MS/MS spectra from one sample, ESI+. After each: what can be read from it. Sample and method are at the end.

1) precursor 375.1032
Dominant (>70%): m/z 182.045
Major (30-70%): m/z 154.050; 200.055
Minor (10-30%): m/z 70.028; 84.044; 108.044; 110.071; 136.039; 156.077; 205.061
By mass alone: 156.077 C6H10N3O2+, 154.050 C7H8NO3+, 110.071 C5H8N3+, 108.044 C6H6NO+, 84.044 C4H6NO+, 70.028 C3H4NO+. Retention time: 113 s.

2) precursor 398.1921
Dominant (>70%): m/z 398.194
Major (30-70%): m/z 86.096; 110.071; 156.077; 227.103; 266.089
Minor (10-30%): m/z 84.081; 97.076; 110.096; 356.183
By mass alone: 156.077 C6H10N3O2+, 110.096 C7H12N+, 110.071 C5H8N3+, 97.076 C5H9N2+, 86.096 C5H12N+, 84.081 C5H10N+. Formula candidates: C18H28N3O7+ (score 0.42, explains 96%). Retention time: 115 s.

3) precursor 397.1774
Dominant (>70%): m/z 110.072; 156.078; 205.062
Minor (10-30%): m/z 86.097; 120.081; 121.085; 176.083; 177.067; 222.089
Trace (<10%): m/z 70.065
By mass alone: 86.097 C5H12N+, 70.065 C4H8N+. Retention time: 115 s.

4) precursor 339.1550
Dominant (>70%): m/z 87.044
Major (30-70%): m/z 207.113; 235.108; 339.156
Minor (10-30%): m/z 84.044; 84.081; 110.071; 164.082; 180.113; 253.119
Tentative composition C16H23N2O6+. Another ion of the same compound would help confirm this. Estimated probability 0.56. Retention time: 116 s.
Assigned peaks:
  84.044 C4H6NO+
  84.081 C5H10N+
  87.044 C4H7O2+
  180.113 C11H16O2+•
  207.113 C11H15N2O2+
  235.108 C12H15N2O3+
  253.119 C12H17N2O4+
  339.156 C16H23N2O6+ (precursor)

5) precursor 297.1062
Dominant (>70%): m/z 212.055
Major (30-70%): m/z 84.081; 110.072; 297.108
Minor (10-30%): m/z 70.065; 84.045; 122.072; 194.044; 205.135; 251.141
Likely formula C11H18N2O6 ([M+Na]+, ion C11H18N2NaO6+). This scan alone may not settle the call. Estimated probability 0.83. Retention time: 117 s.
Assigned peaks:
  70.065 C4H8N+
  84.045 C4H6NO+
  84.081 C5H10N+
  122.072 C8H10O+•
  194.044 C9H8NO4+
  212.055 C9H10NO5+
  297.108 C11H18N2NaO6+ (precursor)

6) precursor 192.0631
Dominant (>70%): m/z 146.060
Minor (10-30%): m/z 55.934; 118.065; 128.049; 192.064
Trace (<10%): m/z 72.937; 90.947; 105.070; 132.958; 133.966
Likely formula C10H9NO3 ([M+H]+, ion C10H10NO3+). Estimated probability 0.79. Retention time: 118 s.
Assigned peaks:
  105.070 C8H9+
  118.065 C8H8N+
  128.049 C9H6N+
  146.060 C9H8NO+
  192.064 C10H10NO3+ (precursor)

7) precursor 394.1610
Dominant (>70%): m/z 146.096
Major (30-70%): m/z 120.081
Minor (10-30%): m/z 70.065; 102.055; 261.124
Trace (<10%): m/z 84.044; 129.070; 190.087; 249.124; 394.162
Tentative composition C18H24N3O7+. Estimated probability 0.51. Retention time: 118 s.
Assigned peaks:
  70.065 C4H8N+
  84.044 C4H6NO+
  102.055 C4H8NO2+
  120.081 C8H10N+
  129.070 C10H9+
  146.096 C10H12N+
  190.087 C11H12NO2+
  261.124 C14H17N2O3+
  394.162 C18H24N3O7+ (precursor)

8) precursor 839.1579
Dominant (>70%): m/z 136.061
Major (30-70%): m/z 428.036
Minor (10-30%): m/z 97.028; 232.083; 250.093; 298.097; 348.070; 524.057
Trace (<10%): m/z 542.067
By mass alone: 136.061 C5H6N5+, 97.028 C5H5O2+. Retention time: 119 s.

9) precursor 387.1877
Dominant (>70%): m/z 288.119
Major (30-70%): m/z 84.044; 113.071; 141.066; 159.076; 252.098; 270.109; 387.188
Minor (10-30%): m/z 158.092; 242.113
Likely formula C16H26N4O7 ([M+H]+, ion C16H27N4O7+). Estimated probability 0.82. Retention time: 120 s.
Assigned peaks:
  84.044 C4H6NO+
  113.071 C5H9N2O+
  141.066 C6H9N2O2+
  158.092 C6H12N3O2+
  159.076 C6H11N2O3+
  242.113 C10H16N3O4+
  252.098 C11H14N3O4+
  270.109 C11H16N3O5+
  288.119 C11H18N3O6+
  387.188 C16H27N4O7+ (precursor)

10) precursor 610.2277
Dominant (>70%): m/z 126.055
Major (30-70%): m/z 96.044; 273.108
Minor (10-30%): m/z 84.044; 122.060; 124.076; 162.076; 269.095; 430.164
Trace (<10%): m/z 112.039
Mass differences fit C6H12O6 to 430.164. By mass alone: 162.076 C6H12NO4+, 126.055 C6H8NO2+, 124.076 C7H10NO+, 122.060 C7H8NO+, 112.039 C5H6NO2+, 96.044 C5H6NO+, 84.044 C4H6NO+. Retention time: 120 s.

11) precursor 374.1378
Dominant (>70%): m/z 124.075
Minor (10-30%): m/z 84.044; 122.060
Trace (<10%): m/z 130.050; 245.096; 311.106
Formula candidates: C15H24N3O6S+ (score 0.55, explains 100%); C23H20NO4+ (score 0.14, explains 82%). If right, neutral C15H23N3O6S, [M+H]+. Under C15H24N3O6S+: fragments: 311.106 C14H19N2O4S+, 245.096 C10H17N2O3S+, 130.050 C5H8NO3+, 124.075 C7H10NO+, 122.060 C7H8NO+, 84.044 C4H6NO+. Retention time: 121 s.

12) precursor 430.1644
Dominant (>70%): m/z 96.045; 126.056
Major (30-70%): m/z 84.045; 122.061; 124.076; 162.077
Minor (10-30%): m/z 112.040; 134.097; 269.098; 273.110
By mass alone: 162.077 C7H8N5+, 96.045 C5H6NO+, 84.045 C4H6NO+. Retention time: 121 s.

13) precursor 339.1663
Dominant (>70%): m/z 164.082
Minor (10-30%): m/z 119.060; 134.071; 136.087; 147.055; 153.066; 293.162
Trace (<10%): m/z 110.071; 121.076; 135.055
Likely formula C15H22N4O5 ([M+H]+, ion C15H23N4O5+). Likely class: Carboxylic acids and derivatives. Estimated probability 0.89. Retention time: 121 s.
Assigned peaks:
  110.071 C5H8N3+
  119.060 C7H7N2+
  121.076 C7H9N2+
  134.071 C7H8N3+
  135.055 C7H7N2O+
  136.087 C7H10N3+
  147.055 C8H7N2O+
  153.066 C7H9N2O2+
  164.082 C8H10N3O+

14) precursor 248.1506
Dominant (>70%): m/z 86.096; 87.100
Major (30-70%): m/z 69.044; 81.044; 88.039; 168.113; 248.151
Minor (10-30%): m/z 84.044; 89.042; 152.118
By mass alone: 168.113 C8H14N3O+, 152.118 C8H14N3+, 88.039 C3H6NO2+, 86.096 C5H12N+, 84.044 C4H6NO+, 81.044 C4H5N2+, 69.044 C3H5N2+. Retention time: 121 s.

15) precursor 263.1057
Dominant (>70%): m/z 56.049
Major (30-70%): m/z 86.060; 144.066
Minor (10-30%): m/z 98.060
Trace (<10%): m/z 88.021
Likely 2-acetamido-4-(2-acetamidoethylsulfanyl)butanoic acid, CC(=O)NCCSCCC(NC(C)=O)C(=O)O (C10H18N2O4S, [M+H]+). Likely class: Carboxylic acids and derivatives. Estimated probability 0.71. Retention time: 122 s.
Assigned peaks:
  56.049 C3H6N+
  86.060 C4H8NO+ from *CCNC(C)=O
  88.021 C3H6NS+
  98.060 C5H8NO+
  144.066 C6H10NO3+ from *CCC(NC(C)=O)C(=O)O
Structure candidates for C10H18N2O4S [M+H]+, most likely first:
  2-acetamido-4-(2-acetamidoethylsulfanyl)butanoic acid, CC(=O)NCCSCCC(NC(C)=O)C(=O)O: 0.71
  something else: 0.29

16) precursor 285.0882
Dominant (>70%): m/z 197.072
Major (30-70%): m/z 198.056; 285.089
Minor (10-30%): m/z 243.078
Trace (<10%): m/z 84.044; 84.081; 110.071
Tentatively 2-acetamido-4-(2-acetamidoethylsulfanyl)butanoic acid, CC(=O)NCCSCCC(NC(C)=O)C(=O)O (C10H18N2O4S, [M+Na]+). Likely class: Carboxylic acids and derivatives. Another ion of the same compound would help confirm this. Estimated probability 0.65. Retention time: 122 s.
Assigned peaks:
  84.044 C4H6NO+
  84.081 C5H10N+
  197.072 C7H14N2NaOS+
  198.056 C7H13NNaO2S+
  243.078 C8H16N2NaO3S+
  285.089 C10H18N2NaO4S+ (precursor)

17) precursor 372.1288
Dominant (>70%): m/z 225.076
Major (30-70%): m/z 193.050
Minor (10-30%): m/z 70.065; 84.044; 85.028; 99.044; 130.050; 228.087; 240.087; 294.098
Likely formula C16H21NO9 ([M+H]+, ion C16H22NO9+). Likely class: Carboxylic acids and derivatives. Estimated probability 0.72. Retention time: 123 s.
Assigned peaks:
  70.065 C4H8N+
  84.044 C4H6NO+
  85.028 C4H5O2+
  99.044 C5H7O2+
  130.050 C5H8NO3+
  193.050 C10H9O4+
  225.076 C11H13O5+
  228.087 C10H14NO5+
  294.098 C14H16NO6+

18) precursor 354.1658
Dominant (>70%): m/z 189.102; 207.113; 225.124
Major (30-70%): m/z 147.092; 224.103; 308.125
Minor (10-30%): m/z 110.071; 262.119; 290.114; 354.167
Tentative composition C16H24N3O6+. This scan alone may not settle the call. Estimated probability 0.62. Retention time: 123 s.
Assigned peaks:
  110.071 C5H8N3+
  147.092 C9H11N2+
  189.102 C11H13N2O+
  207.113 C11H15N2O2+
  224.103 C10H14N3O3+
  225.124 C11H17N2O3+
  262.119 C13H16N3O3+
  290.114 C14H16N3O4+
  354.167 C16H24N3O6+ (precursor)

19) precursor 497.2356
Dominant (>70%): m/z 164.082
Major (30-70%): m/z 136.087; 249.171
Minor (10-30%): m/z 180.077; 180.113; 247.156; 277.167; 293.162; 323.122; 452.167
No annotation. Retention time: 123 s.

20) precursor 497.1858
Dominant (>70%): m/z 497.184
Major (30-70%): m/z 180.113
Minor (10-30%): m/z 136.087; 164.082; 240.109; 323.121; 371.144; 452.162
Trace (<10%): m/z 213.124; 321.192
Likely formula C19H30N4O10 ([M+Na]+, ion C19H30N4NaO10+). Likely class: Carboxylic acids and derivatives. Another ion of the same compound would help confirm this. Estimated probability 0.80. Retention time: 124 s.
Assigned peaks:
  136.087 C7H10N3+
  164.082 C8H10N3O+
  180.113 C9H14N3O+
  213.124 C13H18NaO+
  240.109 C12H15N3NaO+
  321.192 C16H25N4O3+
  323.121 C13H20N2NaO6+
  371.144 C16H23N2O8+
  452.162 C18H27N3NaO9+
  497.184 C19H30N4NaO10+ (precursor)

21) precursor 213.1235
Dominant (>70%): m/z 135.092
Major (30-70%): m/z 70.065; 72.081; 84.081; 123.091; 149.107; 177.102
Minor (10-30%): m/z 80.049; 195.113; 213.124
Composition C10H17N2O3+; not identified further. This scan alone may not settle the call. Estimated probability 0.97. Retention time: 124 s.
Assigned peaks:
  70.065 C4H8N+
  72.081 C4H10N+
  80.049 C5H6N+
  84.081 C5H10N+
  123.091 C7H11N2+
  135.092 C8H11N2+
  149.107 C9H13N2+
  177.102 C10H13N2O+
  195.113 C10H15N2O2+
  213.124 C10H17N2O3+ (precursor)

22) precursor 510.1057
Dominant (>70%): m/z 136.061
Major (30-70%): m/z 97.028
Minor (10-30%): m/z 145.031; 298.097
Likely formula C16H24N5O10PS ([M+H]+, ion C16H25N5O10PS+). Likely class: Purine nucleotides. Estimated probability 0.83. Retention time: 124 s.
Assigned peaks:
  97.028 C5H5O2+
  136.061 C5H6N5+
  145.031 C6H9O2S+
  298.097 C11H16N5O3S+
Structure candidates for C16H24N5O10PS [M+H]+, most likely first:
  CSCC1OC(n2cnc3c(=N)n(C4OC(COP(=O)(O)O)C(O)C4O)cnc32)C(O)C1O (in silico): 0.11
  something else: 0.89

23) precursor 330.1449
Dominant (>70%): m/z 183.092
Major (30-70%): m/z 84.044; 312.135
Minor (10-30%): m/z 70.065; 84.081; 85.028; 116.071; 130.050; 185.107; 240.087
Tentative composition C17H20N3O4+. Estimated probability 0.80. Retention time: 124 s.
Assigned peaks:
  70.065 C4H8N+
  84.044 C4H6NO+
  84.081 C5H10N+
  85.028 C4H5O2+
  116.071 C5H10NO2+
  130.050 C5H8NO3+
  183.092 C12H11N2+
  185.107 C12H13N2+

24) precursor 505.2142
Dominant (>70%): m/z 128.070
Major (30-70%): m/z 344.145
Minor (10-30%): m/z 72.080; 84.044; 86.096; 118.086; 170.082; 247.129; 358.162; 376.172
Tentative composition C20H33N4O11+. Estimated probability 0.65. Retention time: 125 s.
Assigned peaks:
  72.080 C4H10N+
  84.044 C4H6NO+
  86.096 C5H12N+
  118.086 C5H12NO2+
  128.070 C6H10NO2+
  170.082 C8H12NO3+
  247.129 C10H19N2O5+
  344.145 C14H22N3O7+
  376.172 C15H26N3O8+
Structure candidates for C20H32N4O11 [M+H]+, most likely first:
  CCCC(NC(=O)CCC(NC(=O)CCC(NC(=O)CCC(N)C(=O)O)C(=O)O)C(=O)O)C(=O)O: 0.14
  something else: 0.86

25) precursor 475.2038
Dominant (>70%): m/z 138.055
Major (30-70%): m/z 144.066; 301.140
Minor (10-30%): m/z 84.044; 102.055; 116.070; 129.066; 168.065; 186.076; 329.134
Composition C19H31N4O10+; not identified further. Likely class: Carboxylic acids and derivatives. Estimated probability 0.99. Retention time: 125 s.
Assigned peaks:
  84.044 C4H6NO+
  102.055 C4H8NO2+
  116.070 C5H10NO2+
  129.066 C5H9N2O2+
  138.055 C7H8NO2+
  144.066 C6H10NO3+
  168.065 C8H10NO3+
  186.076 C8H12NO4+
  301.140 C13H21N2O6+
  329.134 C14H21N2O7+
Structure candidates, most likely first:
  (NAM)-Aq, CC(=O)NC1C(O)OC(CO)C(O)C1OC(C)C(=O)NC(C)C(=O)NC(CCC(=O)O)C(N)=O as [M+H-H2O]+: 0.23
  CC(=O)NC1C2OCC(O2)C(O)C1OC(C)C(=O)NC(C)C(=O)NC(CCC(=O)O)C(N)=O as [M+H]+ (in silico): 0.08
  CC(=O)NC(C=O)C(OC(C)C(=O)NC(C)C(=O)NC(CCC(=O)O)C(N)=O)C(O)C(O)CO as [M+H-H2O]+: 0.03
  something else: 0.66

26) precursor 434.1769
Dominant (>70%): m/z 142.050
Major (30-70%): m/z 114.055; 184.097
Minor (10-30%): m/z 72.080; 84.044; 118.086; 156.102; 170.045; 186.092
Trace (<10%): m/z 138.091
Tentative composition C17H28N3O10+. Estimated probability 0.51. Retention time: 127 s.
Assigned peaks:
  72.080 C4H10N+
  84.044 C4H6NO+
  114.055 C5H8NO2+
  118.086 C5H12NO2+
  138.091 C8H12NO+
  142.050 C6H8NO3+
  156.102 C8H14NO2+
  170.045 C7H8NO4+
  184.097 C9H14NO3+
  186.092 C12H12NO+

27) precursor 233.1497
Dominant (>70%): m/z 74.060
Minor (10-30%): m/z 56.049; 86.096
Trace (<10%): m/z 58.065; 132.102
Likely formula C10H20N2O4 ([M+H]+, ion C10H21N2O4+). Likely class: Carboxylic acids and derivatives. Estimated probability 0.99. Retention time: 127 s.
Assigned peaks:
  56.049 C3H6N+
  58.065 C3H8N+
  74.060 C3H8NO+
  86.096 C5H12N+
  132.102 C6H14NO2+
Structure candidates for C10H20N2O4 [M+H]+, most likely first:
  Threonylleucine, CC(C)CC(NC(=O)C(N)C(C)O)C(=O)O: 0.30
  Thr-Ile, CCC(C)C(NC(=O)C(N)C(C)O)C(=O)O: 0.10
  something else: 0.60

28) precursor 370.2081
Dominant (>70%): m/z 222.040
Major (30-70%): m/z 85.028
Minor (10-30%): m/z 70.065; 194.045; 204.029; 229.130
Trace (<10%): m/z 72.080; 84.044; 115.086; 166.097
Composition C16H28N5O5+; not identified further. This scan alone may not settle the call. Much of the strong signal is not assigned to this ion. Retention time: 127 s.

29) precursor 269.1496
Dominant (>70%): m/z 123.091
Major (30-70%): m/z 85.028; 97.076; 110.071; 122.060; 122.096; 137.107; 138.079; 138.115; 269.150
Tentative composition C13H21N2O4+. Estimated probability 0.60. Retention time: 127 s.
Assigned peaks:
  85.028 C4H5O2+
  97.076 C5H9N2+
  122.060 C7H8NO+
  122.096 C8H12N+
  123.091 C7H11N2+
  137.107 C8H13N2+
  138.079 C7H10N2O+•
  269.150 C13H21N2O4+ (precursor)

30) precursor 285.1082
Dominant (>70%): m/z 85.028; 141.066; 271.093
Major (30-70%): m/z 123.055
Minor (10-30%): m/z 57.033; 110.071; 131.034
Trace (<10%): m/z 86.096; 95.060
Mass differences fit C6H10O5 to 123.055. Formula candidates: C12H17N2O6+ (score 0.72, explains 89%). If right, neutral C12H16N2O6, [M+H]+. Under C12H17N2O6+: fragments: 271.093 C11H15N2O6+, 141.066 C6H9N2O2+, 131.034 C5H7O4+, 123.055 C6H7N2O+, 95.060 C5H7N2+, 86.096 C5H12N+, 85.028 C4H5O2+, 57.033 C3H5O+. Retention time: 130 s.

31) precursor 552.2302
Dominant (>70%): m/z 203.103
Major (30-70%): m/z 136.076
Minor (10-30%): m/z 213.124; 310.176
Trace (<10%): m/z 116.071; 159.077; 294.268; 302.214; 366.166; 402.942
Tentatively CC(NC(=O)C(N)CC(=O)O)C(=O)NC(Cc1ccc(O)cc1)C(=O)N1CCCC1C(=O)NC(CO)C(=O)O or a related isomer (C24H33N5O10, [M+H]+). Likely class: Polypeptides. Estimated probability 0.51. Retention time: 130 s.
Assigned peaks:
  116.071 C5H10NO2+
  136.076 C8H10NO+
  159.077 C6H11N2O3+
  203.103 C8H15N2O4+
  213.124 C10H17N2O3+
  310.176 C15H24N3O4+
  366.166 C17H24N3O6+
Structure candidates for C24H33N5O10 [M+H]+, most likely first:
  CC(NC(=O)C(N)CC(=O)O)C(=O)NC(Cc1ccc(O)cc1)C(=O)N1CCCC1C(=O)NC(CO)C(=O)O: 0.51
  something else: 0.49

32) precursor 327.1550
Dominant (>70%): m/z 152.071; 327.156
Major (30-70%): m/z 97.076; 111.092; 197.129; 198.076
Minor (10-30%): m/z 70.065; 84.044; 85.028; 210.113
Tentative composition C15H23N2O6+. This scan alone may not settle the call. Estimated probability 0.71. Retention time: 130 s.
Assigned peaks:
  70.065 C4H8N+
  84.044 C4H6NO+
  85.028 C4H5O2+
  97.076 C5H9N2+
  111.092 C6H11N2+
  152.071 C8H10NO2+
  197.129 C10H17N2O2+
  198.076 C9H12NO4+
  327.156 C15H23N2O6+ (precursor)
Structure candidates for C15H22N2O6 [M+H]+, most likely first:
  Nipradilol, CC(C)NCC(O)COc1cccc2c1OCC(O[N+](=O)[O-])C2: 0.29
  something else: 0.71

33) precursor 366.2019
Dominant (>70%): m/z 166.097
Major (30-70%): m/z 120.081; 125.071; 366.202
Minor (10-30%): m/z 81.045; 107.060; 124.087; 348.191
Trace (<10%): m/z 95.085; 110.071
Tentative composition C18H28N3O5+. This scan alone may not settle the call. Estimated probability 0.76. Retention time: 131 s.
Assigned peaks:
  81.045 C4H5N2+
  95.085 C7H11+
  107.060 C6H7N2+
  110.071 C5H8N3+
  120.081 C8H10N+
  124.087 C6H10N3+
  125.071 C6H9N2O+
  166.097 C8H12N3O+
  348.191 C18H26N3O4+
  366.202 C18H28N3O5+ (precursor)
Structure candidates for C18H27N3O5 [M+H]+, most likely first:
  Phe-Thr-Val, CC(C)C(NC(=O)C(NC(=O)C(N)Cc1ccccc1)C(C)O)C(=O)O: 0.14
  Phe-Ile-Ser, CCC(C)C(NC(=O)C(N)Cc1ccccc1)C(=O)NC(CO)C(=O)O: 0.07
  Phe-Ser-Ile, CCC(C)C(NC(=O)C(CO)NC(=O)C(N)Cc1ccccc1)C(=O)O: 0.05
  Phe-Leu-Ser, CC(C)CC(NC(=O)C(N)Cc1ccccc1)C(=O)NC(CO)C(=O)O: 0.05
  Ser-Phe-Leu, CC(C)CC(NC(=O)C(Cc1ccccc1)NC(=O)C(N)CO)C(=O)O: 0.04
  something else: 0.65

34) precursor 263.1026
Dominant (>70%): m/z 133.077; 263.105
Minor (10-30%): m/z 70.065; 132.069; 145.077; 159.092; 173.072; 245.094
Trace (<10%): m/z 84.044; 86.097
By mass alone: 84.044 C4H6NO+, 70.065 C4H8N+. Retention time: 131 s.

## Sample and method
Sample origin: Amycolatopsis japonicum
Instrument: Orbitrap ID-X
Preparation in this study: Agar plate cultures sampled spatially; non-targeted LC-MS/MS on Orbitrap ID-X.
Setting: agar plate
Project: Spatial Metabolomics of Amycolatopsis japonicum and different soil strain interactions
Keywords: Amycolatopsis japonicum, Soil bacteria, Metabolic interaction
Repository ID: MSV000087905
